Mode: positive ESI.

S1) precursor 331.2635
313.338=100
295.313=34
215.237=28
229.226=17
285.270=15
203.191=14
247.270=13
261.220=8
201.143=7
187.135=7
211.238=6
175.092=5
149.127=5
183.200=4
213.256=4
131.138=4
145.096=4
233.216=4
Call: Ion formula probably C22H35O2+. This scan alone may not settle the call. Much of the strong signal is not assigned to this ion. Eluted at 14.9 min.

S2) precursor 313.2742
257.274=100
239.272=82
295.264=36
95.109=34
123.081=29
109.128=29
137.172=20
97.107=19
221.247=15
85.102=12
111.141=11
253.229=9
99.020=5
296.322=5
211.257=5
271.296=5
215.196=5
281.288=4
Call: Ion formula probably C19H37O3+. Eluted at 15.0 min.

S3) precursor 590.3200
531.248=100 (C27H41NaO7P+)
146.982=68 (C2H5NaO4P+)
407.256=44
385.274=24
590.322=17 (C30H50NNaO7P+ precursor)
133.086=7
177.112=2
104.107=2
291.233=2
247.205=2
121.065=2
165.091=1
449.289=1
Call: Likely the lipid LPC 22:6 (C30H50NO7P, [M+Na]+). (p = 0.76). Eluted at 15.0 min.

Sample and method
Sample origin: Mus musculus; MERS coronavirus
MS platform: LTQ Orbitrap Velos
Dose: 5x10^4 pfu
Time: day 2
Treatment: icMERS-CoV MA1 infection, 5x10^4 pfu
Material: lung
Strain: C57BL/6J-hDPP4
Method: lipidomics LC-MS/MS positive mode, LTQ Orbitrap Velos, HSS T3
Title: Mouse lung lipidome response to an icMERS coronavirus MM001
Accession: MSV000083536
